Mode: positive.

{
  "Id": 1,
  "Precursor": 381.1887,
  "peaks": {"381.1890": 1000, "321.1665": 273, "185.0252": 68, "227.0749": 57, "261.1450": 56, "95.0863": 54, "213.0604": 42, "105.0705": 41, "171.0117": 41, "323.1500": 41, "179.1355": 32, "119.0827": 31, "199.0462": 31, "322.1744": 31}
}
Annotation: Precursor loses C2H4O2 to 321.1665. Fragments: 321.1665 C16H26NaO5+, 261.1450 C14H22NaO3+, 105.0705 C8H9+, 95.0863 C7H11+. Tentative composition C18H30NaO7+. It comes off at 3.7 min.

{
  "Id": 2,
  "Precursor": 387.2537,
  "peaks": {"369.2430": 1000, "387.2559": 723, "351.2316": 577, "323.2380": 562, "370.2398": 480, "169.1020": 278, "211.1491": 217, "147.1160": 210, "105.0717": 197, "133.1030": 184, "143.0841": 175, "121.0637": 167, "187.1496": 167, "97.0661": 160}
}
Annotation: Precursor loses H2O to 369.2430, 2 H2O to 351.2316, CH2O2 + H2O to 323.2380. By mass alone: 169.1020 C13H13+. It comes off at 3.7 min.

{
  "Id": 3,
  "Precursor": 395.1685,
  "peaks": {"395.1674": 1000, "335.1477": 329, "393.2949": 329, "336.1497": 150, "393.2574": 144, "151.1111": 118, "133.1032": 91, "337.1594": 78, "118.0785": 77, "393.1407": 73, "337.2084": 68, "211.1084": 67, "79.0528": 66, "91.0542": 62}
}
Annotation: Precursor loses C2H4O2 to 335.1477. Main product ions: 151.1111 C10H15O+, 91.0542 C7H7+. Tentative composition C18H28NaO8+. It comes off at 3.7 min.

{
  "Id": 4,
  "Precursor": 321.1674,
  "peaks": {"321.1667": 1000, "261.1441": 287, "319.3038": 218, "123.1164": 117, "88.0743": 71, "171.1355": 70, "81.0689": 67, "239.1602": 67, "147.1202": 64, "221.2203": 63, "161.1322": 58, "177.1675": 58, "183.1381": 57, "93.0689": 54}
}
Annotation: Tentative composition C16H26NaO5+. A better scan would help confirm this. It comes off at 3.8 min.

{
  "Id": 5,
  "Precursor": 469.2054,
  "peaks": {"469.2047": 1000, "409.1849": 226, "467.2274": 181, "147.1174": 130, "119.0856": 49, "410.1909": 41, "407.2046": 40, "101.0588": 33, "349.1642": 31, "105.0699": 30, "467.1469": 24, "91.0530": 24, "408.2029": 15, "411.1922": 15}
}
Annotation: Precursor loses C2H4O2 to 409.1849. Likely formula C21H34O10 ([M+Na]+, ion C21H34NaO10+). A better scan would help confirm this. It comes off at 3.8 min.

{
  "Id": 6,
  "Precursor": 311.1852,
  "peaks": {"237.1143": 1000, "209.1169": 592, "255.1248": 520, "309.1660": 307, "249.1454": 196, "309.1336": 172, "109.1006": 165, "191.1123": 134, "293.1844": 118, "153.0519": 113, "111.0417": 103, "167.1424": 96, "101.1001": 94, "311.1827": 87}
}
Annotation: Tentative composition C17H27O5+. A better scan would help confirm this. It comes off at 3.8 min.

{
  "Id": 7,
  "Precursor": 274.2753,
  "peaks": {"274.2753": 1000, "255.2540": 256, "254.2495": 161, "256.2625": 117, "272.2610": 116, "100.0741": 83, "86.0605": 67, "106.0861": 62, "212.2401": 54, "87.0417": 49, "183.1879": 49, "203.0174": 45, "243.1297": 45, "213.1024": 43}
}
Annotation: Peaks explained: 256.2625 C16H34NO+, 106.0861 C4H12NO2+, 86.0605 C4H8NO+. Tentative composition C16H36NO2+. It comes off at 3.8 min.

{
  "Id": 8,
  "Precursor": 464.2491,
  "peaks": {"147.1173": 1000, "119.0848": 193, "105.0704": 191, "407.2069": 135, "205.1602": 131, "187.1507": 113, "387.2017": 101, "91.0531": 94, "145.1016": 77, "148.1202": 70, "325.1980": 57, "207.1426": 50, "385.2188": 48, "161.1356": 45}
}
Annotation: Likely formula C21H34O10 ([M+NH4]+, ion C21H38NO10+). A better scan would help confirm this. It comes off at 3.8 min.

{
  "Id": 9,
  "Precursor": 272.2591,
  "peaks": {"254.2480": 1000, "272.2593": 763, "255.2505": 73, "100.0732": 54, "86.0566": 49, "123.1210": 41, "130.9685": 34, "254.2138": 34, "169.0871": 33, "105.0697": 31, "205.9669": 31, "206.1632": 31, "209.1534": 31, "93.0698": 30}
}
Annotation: Precursor loses H2O to 254.2480. Likely formula C16H33NO2 ([M+H]+, ion C16H34NO2+). A better scan would help confirm this. It comes off at 3.8 min.
Possible structures for C16H33NO2 [M+H]+ (probability): 3-dehydrohexadecasphinganine, CCCCCCCCCCCCCC(=O)C(N)CO, p=0.12; none of these, p=0.88

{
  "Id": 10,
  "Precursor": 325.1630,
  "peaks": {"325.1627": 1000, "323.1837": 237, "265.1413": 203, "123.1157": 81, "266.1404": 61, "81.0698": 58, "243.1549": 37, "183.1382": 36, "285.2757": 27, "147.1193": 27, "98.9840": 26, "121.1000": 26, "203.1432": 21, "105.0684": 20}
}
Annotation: Precursor loses C2H4O2 to 265.1413. Tentative composition C15H26NaO6+. A better scan would help confirm this. It comes off at 3.8 min.

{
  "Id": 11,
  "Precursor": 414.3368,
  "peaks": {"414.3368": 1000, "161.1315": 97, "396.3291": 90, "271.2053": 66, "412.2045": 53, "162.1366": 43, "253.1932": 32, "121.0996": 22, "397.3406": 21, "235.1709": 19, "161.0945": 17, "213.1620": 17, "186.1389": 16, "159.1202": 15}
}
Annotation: Tentative composition C27H44NO2+. It comes off at 3.8 min.

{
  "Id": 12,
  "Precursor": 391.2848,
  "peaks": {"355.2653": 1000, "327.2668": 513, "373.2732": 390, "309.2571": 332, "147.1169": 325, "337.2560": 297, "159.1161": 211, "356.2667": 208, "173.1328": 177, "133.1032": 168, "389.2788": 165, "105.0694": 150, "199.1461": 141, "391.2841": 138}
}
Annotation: Precursor loses H2O to 373.2732, CH2O2 + H2O to 327.2668. Fragments: 373.2732 C24H37O3+, 327.2668 C23H35O+, 309.2571 C23H33+, 147.1169 C11H15+. Ion formula C24H39O4+; adduct and structure open. It comes off at 3.9 min.
Possible structures for C24H38O4 [M+H]+ (probability): 7alpha-hydroxy-3-oxo-5beta-cholan-24-oate, CC(CCC(=O)O)C1CCC2C3C(O)CC4CC(=O)CCC4(C)C3CCC12C, p=0.07; 3beta-Hydroxy-11-oxo-5beta-cholan-24-oic Acid, CC(CCC(=O)O)C1CCC2C3CCC4CC(O)CCC4(C)C3C(=O)CC12C, p=0.06; 12-Ketolithocholic acid, CC(CCC(=O)O)C1CCC2C3CCC4CC(O)CCC4(C)C3CC(=O)C12C, p=0.05; 7beta-Hydroxy-12-oxo-5beta-cholan-24-oic Acid, CC(CCC(=O)O)C1CCC2C3C(O)CC4CCCCC4(C)C3CC(=O)C12C, p=0.04; none of these, p=0.78

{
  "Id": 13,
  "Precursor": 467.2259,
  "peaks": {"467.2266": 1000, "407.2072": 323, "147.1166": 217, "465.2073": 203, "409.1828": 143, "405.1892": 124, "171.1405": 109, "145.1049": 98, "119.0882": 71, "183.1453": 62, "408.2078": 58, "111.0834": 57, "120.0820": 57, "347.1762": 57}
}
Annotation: By mass alone: 147.1166 C11H15+. It comes off at 3.9 min.

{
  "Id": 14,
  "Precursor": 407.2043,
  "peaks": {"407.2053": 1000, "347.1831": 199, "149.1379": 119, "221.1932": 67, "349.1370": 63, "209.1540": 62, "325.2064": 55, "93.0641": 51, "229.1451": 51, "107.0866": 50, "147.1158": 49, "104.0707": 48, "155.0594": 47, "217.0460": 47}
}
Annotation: Precursor loses C2H4O2 to 347.1831. By mass alone: 104.0707 C4H10NO2+. It comes off at 4.0 min.

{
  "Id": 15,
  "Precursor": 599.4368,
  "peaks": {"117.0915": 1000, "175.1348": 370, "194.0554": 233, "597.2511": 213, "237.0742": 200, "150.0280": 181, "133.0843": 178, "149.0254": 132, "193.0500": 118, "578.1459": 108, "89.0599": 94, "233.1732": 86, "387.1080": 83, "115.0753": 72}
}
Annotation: Assigned ions: 193.0500 C10H9O4+, 117.0915 C6H13O2+, 115.0753 C6H11O2+, 89.0599 C4H9O2+. [M+H]+ of C30H62O11; best candidate, uncertain: PPG (10), CC(O)COC(C)COC(C)COC(C)COC(C)COC(C)COC(C)COC(C)COC(C)COC(C)CO. It comes off at 4.0 min.

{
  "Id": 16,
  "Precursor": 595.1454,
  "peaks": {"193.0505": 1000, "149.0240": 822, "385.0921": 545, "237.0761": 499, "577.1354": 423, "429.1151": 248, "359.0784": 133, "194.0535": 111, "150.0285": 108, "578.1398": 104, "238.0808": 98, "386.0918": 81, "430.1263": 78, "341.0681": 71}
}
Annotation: Precursor loses H2O to 577.1354. [M+H]+ of C30H26O13; best candidate, uncertain: O=C(O)c1ccc(C(=O)OCCOC(=O)c2ccc(C(=O)OCCOC(=O)c3ccc(C(=O)OCCO)cc3)cc2)cc1. It comes off at 4.0 min.
Possible structures for C30H26O13 [M+H]+ (probability): O=C(O)c1ccc(C(=O)OCCOC(=O)c2ccc(C(=O)OCCOC(=O)c3ccc(C(=O)OCCO)cc3)cc2)cc1, p=0.61; none of these, p=0.39

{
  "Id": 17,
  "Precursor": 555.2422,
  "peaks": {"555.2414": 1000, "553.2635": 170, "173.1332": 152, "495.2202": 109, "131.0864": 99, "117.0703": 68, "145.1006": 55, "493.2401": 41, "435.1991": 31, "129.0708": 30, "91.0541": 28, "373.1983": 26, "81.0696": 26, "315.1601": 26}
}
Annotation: Precursor loses C2H4O2 to 495.2202. By mass alone: 173.1332 C13H17+, 131.0864 C10H11+, 117.0703 C9H9+. It comes off at 4.0 min.

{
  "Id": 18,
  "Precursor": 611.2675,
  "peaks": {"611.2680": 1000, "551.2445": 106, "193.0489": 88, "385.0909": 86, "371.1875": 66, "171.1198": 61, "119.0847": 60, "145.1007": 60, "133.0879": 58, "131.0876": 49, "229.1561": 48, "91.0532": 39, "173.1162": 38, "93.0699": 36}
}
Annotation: Precursor loses C2H4O2 to 551.2445. By mass alone: 145.1007 C11H13+, 93.0699 C7H9+. It comes off at 4.0 min.

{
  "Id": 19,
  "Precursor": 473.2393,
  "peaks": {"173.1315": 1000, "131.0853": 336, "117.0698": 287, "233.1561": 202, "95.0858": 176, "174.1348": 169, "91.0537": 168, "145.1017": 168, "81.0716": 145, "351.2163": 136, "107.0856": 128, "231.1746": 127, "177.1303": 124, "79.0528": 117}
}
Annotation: Ion formula C23H37O10+; adduct and structure open. A better scan would help confirm this. It comes off at 4.0 min.

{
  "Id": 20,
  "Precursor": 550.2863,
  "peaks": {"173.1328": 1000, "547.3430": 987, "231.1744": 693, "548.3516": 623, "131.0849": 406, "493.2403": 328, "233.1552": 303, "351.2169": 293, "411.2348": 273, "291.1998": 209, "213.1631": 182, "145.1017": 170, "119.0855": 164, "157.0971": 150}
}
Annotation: By mass alone: 173.1328 C13H17+, 145.1017 C11H13+, 131.0849 C10H11+. It comes off at 4.0 min.

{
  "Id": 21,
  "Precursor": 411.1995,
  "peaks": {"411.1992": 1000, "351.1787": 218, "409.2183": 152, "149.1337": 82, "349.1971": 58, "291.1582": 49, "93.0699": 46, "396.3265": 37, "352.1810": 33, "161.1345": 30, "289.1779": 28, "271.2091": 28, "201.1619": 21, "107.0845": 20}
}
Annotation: Precursor loses C2H4O2 to 351.1787. Likely formula C19H32O8 ([M+Na]+, ion C19H32NaO8+). A better scan would help confirm this. It comes off at 4.0 min.

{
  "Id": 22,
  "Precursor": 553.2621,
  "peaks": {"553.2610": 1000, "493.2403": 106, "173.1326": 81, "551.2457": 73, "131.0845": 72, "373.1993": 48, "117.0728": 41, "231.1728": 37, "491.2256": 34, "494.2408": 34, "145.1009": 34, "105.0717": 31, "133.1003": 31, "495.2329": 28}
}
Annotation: Precursor loses C2H4O2 to 493.2403, C6H12O6 to 373.1993. Fragment formulas: 493.2403 C24H38NaO9+, 373.1993 C20H30NaO5+, 173.1326 C13H17+. Tentative composition C26H42NaO11+. It comes off at 4.0 min.

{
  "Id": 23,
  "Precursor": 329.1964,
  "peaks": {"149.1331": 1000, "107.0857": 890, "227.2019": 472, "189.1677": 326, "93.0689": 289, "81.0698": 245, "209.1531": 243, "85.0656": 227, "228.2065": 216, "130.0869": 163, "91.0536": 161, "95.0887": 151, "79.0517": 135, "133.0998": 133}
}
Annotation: Precursor loses C6H12O6 to 149.1331. Fragment formulas: 149.1331 C11H17+, 107.0857 C8H11+. Tentative composition C17H29O6+. It comes off at 4.0 min.

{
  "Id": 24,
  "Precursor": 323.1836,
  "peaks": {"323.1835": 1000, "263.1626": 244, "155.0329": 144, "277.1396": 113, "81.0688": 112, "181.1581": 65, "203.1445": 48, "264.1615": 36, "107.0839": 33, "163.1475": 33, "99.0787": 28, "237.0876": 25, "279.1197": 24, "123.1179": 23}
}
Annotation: Precursor loses C2H4O2 to 263.1626. Tentative composition C16H28NaO5+. A better scan would help confirm this. It comes off at 4.1 min.

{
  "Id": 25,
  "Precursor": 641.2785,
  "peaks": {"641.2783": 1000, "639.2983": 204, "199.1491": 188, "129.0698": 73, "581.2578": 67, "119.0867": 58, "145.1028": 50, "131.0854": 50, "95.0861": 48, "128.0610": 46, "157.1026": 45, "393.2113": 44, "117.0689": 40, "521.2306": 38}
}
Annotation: Precursor loses C2H4O2 to 581.2578. By mass alone: 131.0854 C10H11+, 129.0698 C10H9+, 95.0861 C7H11+. It comes off at 4.2 min.

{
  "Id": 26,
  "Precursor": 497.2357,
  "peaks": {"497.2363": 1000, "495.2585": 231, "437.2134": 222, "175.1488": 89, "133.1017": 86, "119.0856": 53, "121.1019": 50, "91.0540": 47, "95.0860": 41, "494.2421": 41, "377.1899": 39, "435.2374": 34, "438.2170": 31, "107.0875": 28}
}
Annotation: Precursor loses C2H4O2 to 437.2134. Fragment formulas: 437.2134 C21H34NaO8+, 175.1488 C13H19+, 133.1017 C10H13+, 121.1019 C9H13+, 119.0856 C9H11+, 91.0540 C7H7+. Tentative composition C23H38NaO10+. It comes off at 4.2 min.

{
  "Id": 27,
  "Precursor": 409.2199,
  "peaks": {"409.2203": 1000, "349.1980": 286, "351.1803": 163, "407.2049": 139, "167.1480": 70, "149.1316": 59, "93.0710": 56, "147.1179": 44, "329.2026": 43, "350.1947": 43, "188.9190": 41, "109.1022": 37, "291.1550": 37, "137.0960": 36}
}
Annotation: Precursor loses C2H4O2 to 349.1980. Main product ions: 349.1980 C18H30NaO5+, 149.1316 C11H17+, 147.1179 C11H15+, 109.1022 C8H13+. Tentative composition C20H34NaO7+. It comes off at 4.2 min.

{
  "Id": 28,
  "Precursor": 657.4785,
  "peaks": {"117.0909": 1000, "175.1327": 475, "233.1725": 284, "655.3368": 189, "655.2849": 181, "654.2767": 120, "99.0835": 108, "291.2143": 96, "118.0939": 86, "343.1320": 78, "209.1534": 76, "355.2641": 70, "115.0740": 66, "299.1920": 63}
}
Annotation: [M+H]+ of C33H68O12, probably PPG (11), CC(O)COC(C)COC(C)COC(C)COC(C)COC(C)COC(C)COC(C)COC(C)COC(C)COC(C)CO. A better scan would help confirm this. It comes off at 4.2 min.
Possible structures for C33H68O12 [M+H]+ (probability): PPG (11), CC(O)COC(C)COC(C)COC(C)COC(C)COC(C)COC(C)COC(C)COC(C)COC(C)COC(C)CO, p=0.78; none of these, p=0.22

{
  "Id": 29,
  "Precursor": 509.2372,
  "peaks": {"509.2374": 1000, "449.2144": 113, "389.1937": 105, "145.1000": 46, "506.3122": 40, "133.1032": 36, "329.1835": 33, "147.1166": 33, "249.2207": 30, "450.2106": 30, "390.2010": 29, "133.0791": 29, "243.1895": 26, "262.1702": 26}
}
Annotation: Precursor loses C2H4O2 to 449.2144. Tentative composition C24H38NaO10+. A better scan would help confirm this. It comes off at 4.3 min.

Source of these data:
Species: Homo sapiens
Mass spectrometer: maXis
Material: feces (swab extract)
Extract: 90% ethanol
Method: RP C18 LC-MS/MS positive, maXis qTOF
Data set: AMG 500 antibiotics 09222016
